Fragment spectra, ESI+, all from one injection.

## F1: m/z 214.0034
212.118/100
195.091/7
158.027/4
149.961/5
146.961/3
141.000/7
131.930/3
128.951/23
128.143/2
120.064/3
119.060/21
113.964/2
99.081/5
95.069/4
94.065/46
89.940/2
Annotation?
Unknown. RT 39.1 min.

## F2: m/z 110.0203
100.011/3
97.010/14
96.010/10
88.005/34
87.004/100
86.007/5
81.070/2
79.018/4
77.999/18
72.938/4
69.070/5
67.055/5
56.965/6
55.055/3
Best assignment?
Reads as magnesium adduct ion (MgC2H4N3O+). RT 39.1 min.

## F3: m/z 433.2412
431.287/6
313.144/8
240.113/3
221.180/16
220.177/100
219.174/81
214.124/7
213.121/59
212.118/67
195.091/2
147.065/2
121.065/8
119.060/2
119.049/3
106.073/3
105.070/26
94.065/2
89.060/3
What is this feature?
Low-mass fragments fit 121.065 C8H9O+, 105.070 C8H9+. RT 39.2 min.

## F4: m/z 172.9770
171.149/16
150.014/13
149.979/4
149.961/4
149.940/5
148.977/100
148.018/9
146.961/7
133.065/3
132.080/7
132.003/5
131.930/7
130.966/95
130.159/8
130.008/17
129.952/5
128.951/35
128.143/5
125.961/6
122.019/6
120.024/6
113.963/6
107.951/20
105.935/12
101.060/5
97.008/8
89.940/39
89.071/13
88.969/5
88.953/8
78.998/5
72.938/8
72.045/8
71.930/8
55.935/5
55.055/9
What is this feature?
Likely inorganic or metal-containing ion. RT 39.1 min.

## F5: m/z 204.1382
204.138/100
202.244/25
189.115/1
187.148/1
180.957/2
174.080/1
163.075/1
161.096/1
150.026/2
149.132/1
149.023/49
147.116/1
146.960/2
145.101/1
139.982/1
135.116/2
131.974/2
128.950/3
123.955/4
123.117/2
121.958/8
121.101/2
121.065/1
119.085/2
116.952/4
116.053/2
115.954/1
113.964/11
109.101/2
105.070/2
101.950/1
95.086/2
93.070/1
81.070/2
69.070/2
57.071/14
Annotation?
Ion formula probably C13H18NO+. RT 39.2 min.

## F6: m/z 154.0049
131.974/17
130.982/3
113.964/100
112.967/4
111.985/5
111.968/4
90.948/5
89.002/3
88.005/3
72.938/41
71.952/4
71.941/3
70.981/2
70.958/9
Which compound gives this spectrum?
Likely inorganic or metal-containing ion. RT 39.2 min.

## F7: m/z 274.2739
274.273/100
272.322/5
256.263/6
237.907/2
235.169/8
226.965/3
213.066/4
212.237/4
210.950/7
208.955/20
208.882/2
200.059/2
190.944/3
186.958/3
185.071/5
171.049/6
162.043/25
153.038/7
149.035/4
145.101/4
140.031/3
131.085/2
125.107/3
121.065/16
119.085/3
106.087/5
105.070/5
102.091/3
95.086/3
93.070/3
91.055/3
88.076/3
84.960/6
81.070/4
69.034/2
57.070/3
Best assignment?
Composition C16H36NO2+; not identified further. RT 39.2 min.

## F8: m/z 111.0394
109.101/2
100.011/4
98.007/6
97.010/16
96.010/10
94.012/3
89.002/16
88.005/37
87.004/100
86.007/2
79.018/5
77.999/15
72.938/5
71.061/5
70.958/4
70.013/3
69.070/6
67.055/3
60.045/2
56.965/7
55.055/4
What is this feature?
Unknown. RT 39.1 min.

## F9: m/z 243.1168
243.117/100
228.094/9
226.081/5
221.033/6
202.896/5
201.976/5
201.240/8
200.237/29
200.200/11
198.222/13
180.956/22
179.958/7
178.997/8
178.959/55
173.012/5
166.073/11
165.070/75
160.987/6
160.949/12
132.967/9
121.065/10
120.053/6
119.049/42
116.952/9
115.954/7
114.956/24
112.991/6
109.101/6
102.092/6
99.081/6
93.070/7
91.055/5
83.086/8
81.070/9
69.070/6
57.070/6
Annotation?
Ion formula probably C19H15+. This spectrum alone may not be enough to confirm it. Much of the strong signal is not assigned to this ion. RT 39.2 min.

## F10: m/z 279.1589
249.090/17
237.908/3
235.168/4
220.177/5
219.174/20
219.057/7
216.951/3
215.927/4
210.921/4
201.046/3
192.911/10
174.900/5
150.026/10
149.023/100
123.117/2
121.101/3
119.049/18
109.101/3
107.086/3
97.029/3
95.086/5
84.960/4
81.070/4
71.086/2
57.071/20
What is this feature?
Tentatively Dibutyl phthalate, CCCCOC(=O)c1ccccc1C(=O)OCCCC or a related isomer (C16H22O4, [M+H]+). RT 39.1 min.
Candidates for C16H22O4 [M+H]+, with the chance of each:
- Dibutyl phthalate, CCCCOC(=O)c1ccccc1C(=O)OCCCC: 11%
- Octyl hydrogen phthalate, CCCCCCCCOC(=O)c1ccccc1C(=O)O: 9%
- MEHP, CCCCC(CC)COC(=O)c1ccccc1C(=O)O: 4%
- Diisobutyl phthalate, CC(C)COC(=O)c1ccccc1C(=O)OCC(C)C: 4%
- none of these: 72%
Assigned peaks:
- 149.023 C8H5O3+
- 119.049 C8H7O+
- 95.086 C7H11+
- 57.071 C4H9+

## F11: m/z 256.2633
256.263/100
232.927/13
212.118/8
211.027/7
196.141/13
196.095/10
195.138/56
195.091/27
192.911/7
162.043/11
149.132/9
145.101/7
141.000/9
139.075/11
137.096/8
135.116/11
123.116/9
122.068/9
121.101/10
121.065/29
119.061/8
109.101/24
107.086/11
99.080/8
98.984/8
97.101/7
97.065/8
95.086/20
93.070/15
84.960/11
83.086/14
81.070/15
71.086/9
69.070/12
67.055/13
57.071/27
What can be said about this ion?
Ion formula probably C16H34NO+. Another ion of the same compound would help confirm this. RT 39.2 min.

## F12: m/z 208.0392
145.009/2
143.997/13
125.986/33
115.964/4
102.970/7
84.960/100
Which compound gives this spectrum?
Likely inorganic or metal-containing ion. RT 39.2 min.

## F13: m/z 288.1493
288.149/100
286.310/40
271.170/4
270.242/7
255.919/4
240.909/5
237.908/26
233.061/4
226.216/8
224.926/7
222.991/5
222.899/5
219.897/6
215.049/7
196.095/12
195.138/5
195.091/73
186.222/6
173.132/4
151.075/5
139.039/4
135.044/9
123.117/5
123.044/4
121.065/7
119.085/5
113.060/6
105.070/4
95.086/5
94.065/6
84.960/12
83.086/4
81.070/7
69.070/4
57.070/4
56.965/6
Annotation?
Likely formula C19H17N3 ([M+H]+, ion C19H18N3+). RT 39.1 min.

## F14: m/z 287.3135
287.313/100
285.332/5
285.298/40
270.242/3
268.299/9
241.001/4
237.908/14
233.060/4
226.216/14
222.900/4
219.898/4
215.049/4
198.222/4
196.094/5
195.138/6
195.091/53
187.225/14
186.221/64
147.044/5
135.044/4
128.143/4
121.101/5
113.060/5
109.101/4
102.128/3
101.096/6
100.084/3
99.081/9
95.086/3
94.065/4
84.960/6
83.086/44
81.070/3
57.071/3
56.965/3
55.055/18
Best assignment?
Low-mass fragments fit 83.086 C6H11+, 81.070 C6H9+. RT 39.2 min.

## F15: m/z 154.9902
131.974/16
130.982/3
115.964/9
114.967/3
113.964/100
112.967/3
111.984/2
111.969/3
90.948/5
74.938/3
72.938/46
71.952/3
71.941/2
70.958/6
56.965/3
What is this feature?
Likely inorganic or metal-containing ion. RT 39.2 min.

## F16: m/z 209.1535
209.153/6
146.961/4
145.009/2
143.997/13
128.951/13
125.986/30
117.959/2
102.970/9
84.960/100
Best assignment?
Ion formula probably C13H21O2+. This spectrum alone may not be enough to confirm it. Much of the strong signal is not assigned to this ion. RT 39.1 min.

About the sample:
Organism: Nelumbo nucifera
Mass spectrometer: Q Exactive
Study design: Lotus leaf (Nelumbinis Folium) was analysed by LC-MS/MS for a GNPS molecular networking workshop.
Run details: material: leaf; method: Q Exactive
Project: Workshop molecular network
